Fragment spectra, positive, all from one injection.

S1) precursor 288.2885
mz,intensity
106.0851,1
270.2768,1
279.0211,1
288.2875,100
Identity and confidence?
Losses from the precursor: H2O to 270.2768. Likely formula C17H37NO2 ([M+H]+, ion C17H38NO2+). (p = 0.74). Observed at 482 s.
Ranked candidates for C17H34O2 [M+NH4]+: Methyl hexadecanoate, CCCCCCCCCCCCCCCC(=O)OC (13%) | FA 17:0, CCCCCCCCCCCCCCCCC(=O)O (9%) | not listed (78%)

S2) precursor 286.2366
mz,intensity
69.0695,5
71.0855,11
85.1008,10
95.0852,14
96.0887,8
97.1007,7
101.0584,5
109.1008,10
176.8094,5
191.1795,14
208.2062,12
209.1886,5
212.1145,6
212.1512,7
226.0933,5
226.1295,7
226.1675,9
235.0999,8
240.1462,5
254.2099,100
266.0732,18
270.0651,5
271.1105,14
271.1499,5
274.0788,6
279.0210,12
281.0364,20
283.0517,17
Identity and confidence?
Losses from the precursor: CH4O to 254.2099. Likely formula C16H31NO3 ([M+H]+, ion C16H32NO3+). (p = 0.79). Observed at 537 s.
Ranked candidates for C16H31NO3 [M+H]+: Gly-C14:0, CCCCCCCCCCCCCC(=O)NCC(=O)O (7%) | methyl 6-(nonylamino)-6-oxohexanoate, CCCCCCCCCNC(=O)CCCCC(=O)OC (5%) | not listed (88%)

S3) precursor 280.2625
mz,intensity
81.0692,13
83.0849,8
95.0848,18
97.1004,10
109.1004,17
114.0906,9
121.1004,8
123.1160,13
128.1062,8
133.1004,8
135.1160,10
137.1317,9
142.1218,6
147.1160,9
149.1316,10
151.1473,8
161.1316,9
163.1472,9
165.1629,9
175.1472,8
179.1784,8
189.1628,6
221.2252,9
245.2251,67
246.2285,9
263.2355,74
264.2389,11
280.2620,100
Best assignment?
Losses from the precursor: NH3 to 263.2355, H2O + NH3 to 245.2251. A weak lead: FA 18:2 amide, C18H33NO, [M+H]+. (p = 0.68). Observed at 576 s.

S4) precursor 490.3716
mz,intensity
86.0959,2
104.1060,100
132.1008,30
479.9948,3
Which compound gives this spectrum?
Fragments with one fitting formula: 132.1008 C6H14NO2+, 104.1060 C5H14NO+. Possible markers: 104.1060 (choline). Ranked ion formulas (unconfirmed): C26H52NO7+ (score 0.75, explains 50%). Observed at 554 s.

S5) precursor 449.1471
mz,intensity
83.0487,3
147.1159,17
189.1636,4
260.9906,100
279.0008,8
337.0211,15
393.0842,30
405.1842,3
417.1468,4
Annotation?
Losses from the precursor: C4H8 to 393.0842. Ion formula probably C19H31O8P2+. This scan alone may not settle the call. (p = 0.71). Observed at 460 s.
Ranked candidates for C19H30O8P2 [M+H]+: CC(C)(C)c1ccc(OP2(=O)OCC3(COP(=O)(O)OC3)CO2)c(C(C)(C)C)c1 (32%) | not listed (68%)

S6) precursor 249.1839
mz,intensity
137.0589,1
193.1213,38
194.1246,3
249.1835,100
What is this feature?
Losses from the precursor: C4H8 to 193.1213. [M+H]+ of C16H24O2, probably 3',5'-Bis(tert-butyl)-4'-hydroxyacetophenone, CC(=O)c1cc(C(C)(C)C)c(O)c(C(C)(C)C)c1. (p = 0.75). Observed at 563 s.
Ranked candidates for C16H24O2 [M+H]+: 3',5'-Bis(tert-butyl)-4'-hydroxyacetophenone, CC(=O)c1cc(C(C)(C)C)c(O)c(C(C)(C)C)c1 (75%) | 1-(3,5-ditert-butyl-2-hydroxyphenyl)ethanone, CC(=O)c1cc(C(C)(C)C)cc(C(C)(C)C)c1O (3%) | 7-tert-butyl-2,2,8-trimethyl-3,4-dihydrochromen-6-ol, Cc1c2c(cc(O)c1C(C)(C)C)CCC(C)(C)O2 (3%) | not listed (19%)

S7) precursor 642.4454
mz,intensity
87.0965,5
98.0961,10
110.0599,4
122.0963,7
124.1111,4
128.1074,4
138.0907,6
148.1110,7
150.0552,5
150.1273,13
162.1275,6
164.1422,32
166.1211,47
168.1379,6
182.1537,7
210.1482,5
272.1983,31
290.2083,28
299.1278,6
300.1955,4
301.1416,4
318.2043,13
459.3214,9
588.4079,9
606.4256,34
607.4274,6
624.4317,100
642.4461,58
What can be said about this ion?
Losses from the precursor: H2O to 624.4317. Ion formula probably C37H60N3O6+. (p = 0.80). Observed at 461 s.

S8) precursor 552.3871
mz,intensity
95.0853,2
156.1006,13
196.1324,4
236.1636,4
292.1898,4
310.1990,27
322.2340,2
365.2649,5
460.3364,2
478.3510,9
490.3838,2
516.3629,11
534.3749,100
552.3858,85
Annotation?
Losses from the precursor: H2O to 534.3749. Ion formula probably C31H54NO7+. (p = 0.75). Observed at 471 s.

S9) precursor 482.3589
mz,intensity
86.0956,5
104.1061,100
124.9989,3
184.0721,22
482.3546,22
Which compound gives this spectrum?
Probably LPC O-16:0, C24H52NO6P, as [M+H]+. (p = 0.84). Observed at 572 s.

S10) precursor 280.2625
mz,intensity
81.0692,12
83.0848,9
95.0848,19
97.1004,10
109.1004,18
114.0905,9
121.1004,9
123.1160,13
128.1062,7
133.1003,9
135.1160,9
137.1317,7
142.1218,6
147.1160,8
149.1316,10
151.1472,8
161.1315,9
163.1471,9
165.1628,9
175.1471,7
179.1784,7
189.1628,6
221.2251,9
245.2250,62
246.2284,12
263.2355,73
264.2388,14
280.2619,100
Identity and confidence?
Losses from the precursor: NH3 to 263.2355, H2O + NH3 to 245.2250. A weak lead: FA 18:2 amide, C18H33NO, [M+H]+. (p = 0.69). Observed at 588 s.

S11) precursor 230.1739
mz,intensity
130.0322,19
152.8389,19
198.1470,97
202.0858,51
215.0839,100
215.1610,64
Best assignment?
Losses from the precursor: CH4O to 198.1470. The ion is C12H24NO3+. This scan alone may not settle the call. Observed at 392 s.

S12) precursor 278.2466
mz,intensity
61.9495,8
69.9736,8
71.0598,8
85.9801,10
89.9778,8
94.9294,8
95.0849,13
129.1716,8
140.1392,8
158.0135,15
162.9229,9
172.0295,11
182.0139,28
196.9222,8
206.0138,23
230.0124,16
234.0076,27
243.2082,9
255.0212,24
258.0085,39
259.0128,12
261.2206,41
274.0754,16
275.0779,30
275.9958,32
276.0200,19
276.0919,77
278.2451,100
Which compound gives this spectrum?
Losses from the precursor: H2O + NH3 to 243.2082. The ion is C18H32NO+. This scan alone may not settle the call. Observed at 564 s.

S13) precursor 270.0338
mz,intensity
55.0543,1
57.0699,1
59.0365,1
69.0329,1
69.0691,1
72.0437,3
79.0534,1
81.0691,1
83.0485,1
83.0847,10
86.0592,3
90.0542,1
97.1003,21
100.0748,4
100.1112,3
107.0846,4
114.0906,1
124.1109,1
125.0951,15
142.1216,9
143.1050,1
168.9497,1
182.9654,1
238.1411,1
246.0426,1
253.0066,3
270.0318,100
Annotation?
Losses from the precursor: NH3 to 253.0066. Fragments with one fitting formula: 72.0437 C3H6NO+, 69.0329 C4H5O+, 55.0543 C4H7+. Ranked ion formulas (unconfirmed): C12H13ClNO2S+ (score 0.90, explains 85%). The first would be C12H12ClNO2S as [M+H]+. Observed at 402 s.

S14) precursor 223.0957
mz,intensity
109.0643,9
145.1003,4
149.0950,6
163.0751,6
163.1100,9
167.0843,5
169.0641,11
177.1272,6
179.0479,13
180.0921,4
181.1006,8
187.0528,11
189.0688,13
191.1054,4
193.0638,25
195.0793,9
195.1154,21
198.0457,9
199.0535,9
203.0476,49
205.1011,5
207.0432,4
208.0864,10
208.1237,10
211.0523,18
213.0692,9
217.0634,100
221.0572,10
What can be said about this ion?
Losses from the precursor: 3 H2O to 169.0641. The ion is C12H15O4+. This scan alone may not settle the call. Observed at 468 s.

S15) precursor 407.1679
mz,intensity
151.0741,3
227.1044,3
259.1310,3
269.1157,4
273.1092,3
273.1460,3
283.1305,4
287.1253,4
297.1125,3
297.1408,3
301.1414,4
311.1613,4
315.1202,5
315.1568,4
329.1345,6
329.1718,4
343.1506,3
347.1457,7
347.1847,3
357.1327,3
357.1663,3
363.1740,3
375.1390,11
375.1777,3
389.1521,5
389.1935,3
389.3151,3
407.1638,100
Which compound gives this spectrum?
Losses from the precursor: C2H4O2 to 347.1457, CH2O2 + H2O to 343.1506, C6H12O6 to 227.1044. Fragments with one fitting formula: 151.0741 C9H11O2+. Observed at 409 s.

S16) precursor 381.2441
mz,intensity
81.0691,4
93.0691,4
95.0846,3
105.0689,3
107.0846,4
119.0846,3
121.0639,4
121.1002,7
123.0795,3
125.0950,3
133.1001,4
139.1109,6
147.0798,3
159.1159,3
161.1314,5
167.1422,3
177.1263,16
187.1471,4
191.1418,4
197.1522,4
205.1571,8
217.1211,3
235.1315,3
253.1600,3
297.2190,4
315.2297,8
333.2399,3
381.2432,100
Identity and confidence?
Losses from the precursor: CH4S to 333.2399. Fragments with one fitting formula: 161.1314 C12H17+, 139.1109 C9H15O+, 121.1002 C9H13+. Ranked ion formulas (unconfirmed): C22H37O3S+ (score 0.68, explains 96%). Observed at 421 s.

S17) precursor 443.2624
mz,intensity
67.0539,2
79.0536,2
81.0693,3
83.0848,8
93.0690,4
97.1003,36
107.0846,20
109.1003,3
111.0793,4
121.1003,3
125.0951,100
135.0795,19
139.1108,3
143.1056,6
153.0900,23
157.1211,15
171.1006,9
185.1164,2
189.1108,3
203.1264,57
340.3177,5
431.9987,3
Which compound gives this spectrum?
Likely formula C23H38O8 ([M+H]+, ion C23H39O8+). (p = 0.74). Observed at 541 s.

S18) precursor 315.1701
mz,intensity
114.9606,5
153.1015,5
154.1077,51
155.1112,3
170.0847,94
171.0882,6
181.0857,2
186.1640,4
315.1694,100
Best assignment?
Fragments with one fitting formula: 154.1077 C6H12N5+, 153.1015 C8H13N2O+. Observed at 557 s.

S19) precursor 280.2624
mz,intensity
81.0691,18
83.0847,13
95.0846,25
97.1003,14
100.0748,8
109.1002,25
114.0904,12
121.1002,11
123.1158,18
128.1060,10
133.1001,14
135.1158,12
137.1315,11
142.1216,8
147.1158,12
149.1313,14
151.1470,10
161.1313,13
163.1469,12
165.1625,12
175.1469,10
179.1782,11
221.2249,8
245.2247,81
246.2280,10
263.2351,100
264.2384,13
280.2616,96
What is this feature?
Losses from the precursor: NH3 to 263.2351, H2O + NH3 to 245.2247. A weak lead: FA 18:2 amide, C18H33NO, [M+H]+. (p = 0.65). Observed at 587 s.

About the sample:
Source given for the study: environmental samples
Instrument: LTQ Orbitrap Elite
Material: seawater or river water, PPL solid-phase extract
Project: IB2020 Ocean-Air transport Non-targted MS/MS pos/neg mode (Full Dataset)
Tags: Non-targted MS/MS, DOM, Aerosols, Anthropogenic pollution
